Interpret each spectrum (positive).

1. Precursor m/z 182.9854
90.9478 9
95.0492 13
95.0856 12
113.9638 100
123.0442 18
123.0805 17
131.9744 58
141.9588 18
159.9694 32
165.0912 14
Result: Probably not a sample metabolite as such: iron adduct ion, FeC5H7N2O2+. This scan alone may not settle the call. Observed at 5.7 min.

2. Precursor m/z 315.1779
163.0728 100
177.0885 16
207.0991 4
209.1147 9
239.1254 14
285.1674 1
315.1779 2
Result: C14H28NaO6+; most likely C14H28O6 as [M+Na]+. No structure assigned. This ion alone may not settle the call. Observed at 5.8 min.
Peak formulas, by exact mass: 209.1147 C10H18NaO3+ (C4H10O3 lost); 239.1254 C11H20NaO4+ (C3H8O2 lost); 315.1779 C14H28NaO6+ precursor

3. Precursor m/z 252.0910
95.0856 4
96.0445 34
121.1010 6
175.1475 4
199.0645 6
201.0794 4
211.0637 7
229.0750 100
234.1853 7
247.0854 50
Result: Reads as metal adduct ion. This scan alone may not settle the call. Observed at 5.8 min.

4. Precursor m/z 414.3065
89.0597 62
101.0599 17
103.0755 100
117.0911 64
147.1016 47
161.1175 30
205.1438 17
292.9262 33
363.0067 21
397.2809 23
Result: C19H44NO8+; most likely C19H40O8 as [M+NH4]+. No structure assigned. Likely class: Organooxygen compounds. Observed at 5.8 min.
Peak formulas, by exact mass: 89.0597 C4H9O2+; 101.0599 C5H9O2+; 103.0755 C5H11O2+; 117.0911 C6H13O2+; 147.1016 C7H15O3+; 161.1175 C8H17O3+; 205.1438 C10H21O4+; 397.2809 C19H41O8+ (NH3 lost)

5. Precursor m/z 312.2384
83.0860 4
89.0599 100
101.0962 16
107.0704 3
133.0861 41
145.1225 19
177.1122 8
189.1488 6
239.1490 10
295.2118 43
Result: [M+NH4]+ of C14H30O6, probably 2-[2-[2-[2-(2-butoxyethoxy)ethoxy]ethoxy]ethoxy]ethanol, CCCCOCCOCCOCCOCCOCCO. Likely class: Organooxygen compounds. Observed at 5.8 min.
Peak formulas, by exact mass: 89.0599 C4H9O2+ (piece *CCOCCO); 101.0962 C6H13O+ (piece *CCOCCCC); 133.0861 C6H13O3+ (piece *CCOCCOCCO); 145.1225 C8H17O2+ (piece *CCOCCOCCCC); 239.1490 C10H23O6+ (piece *OCCOCCOCCOCCOCCO); 295.2118 C14H31O6+ (NH3 lost)
Ranked candidates for C14H30O6 [M+NH4]+: 2-[2-[2-[2-(2-butoxyethoxy)ethoxy]ethoxy]ethoxy]ethanol, CCCCOCCOCCOCCOCCOCCO 73%; none of these 27%

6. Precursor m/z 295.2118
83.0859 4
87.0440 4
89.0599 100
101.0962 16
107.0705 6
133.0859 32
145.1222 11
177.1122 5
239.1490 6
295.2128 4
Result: Tentatively 2-[2-[2-[2-(2-butoxyethoxy)ethoxy]ethoxy]ethoxy]ethanol, CCCCOCCOCCOCCOCCOCCO (C14H30O6, [M+H]+). Likely class: Organooxygen compounds. Observed at 5.9 min.
Peak formulas, by exact mass: 83.0859 C6H11+; 89.0599 C4H9O2+; 101.0962 C6H13O+ (C8H18O5 lost); 107.0705 C4H11O3+ (C10H20O3 lost); 133.0859 C6H13O3+ (C8H18O3 lost); 145.1222 C8H17O2+ (C6H14O4 lost); 177.1122 C8H17O4+ (C6H14O2 lost); 239.1490 C10H23O6+ (C4H8 lost); 295.2128 C14H31O6+ precursor
Ranked candidates for C14H30O6 [M+H]+: 2-[2-[2-[2-(2-butoxyethoxy)ethoxy]ethoxy]ethoxy]ethanol, CCCCOCCOCCOCCOCCOCCO 69%; none of these 31%

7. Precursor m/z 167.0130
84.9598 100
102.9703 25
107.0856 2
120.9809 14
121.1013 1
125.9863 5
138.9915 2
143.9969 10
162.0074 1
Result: Reads as inorganic or metal-containing ion. Observed at 5.9 min.

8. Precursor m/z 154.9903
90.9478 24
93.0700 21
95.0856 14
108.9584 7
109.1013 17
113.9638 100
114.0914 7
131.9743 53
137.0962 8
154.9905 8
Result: Probably not a sample metabolite as such: iron adduct ion, FeC4H7N2O+. Observed at 5.9 min.

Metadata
Source given for the study: environmental samples
Acquired on: Q Exactive
Study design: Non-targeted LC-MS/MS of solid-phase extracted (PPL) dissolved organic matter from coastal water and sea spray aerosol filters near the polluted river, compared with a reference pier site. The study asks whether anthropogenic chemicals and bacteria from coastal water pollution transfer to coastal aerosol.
Sample metadata: material: aerosol filter extract
Dataset: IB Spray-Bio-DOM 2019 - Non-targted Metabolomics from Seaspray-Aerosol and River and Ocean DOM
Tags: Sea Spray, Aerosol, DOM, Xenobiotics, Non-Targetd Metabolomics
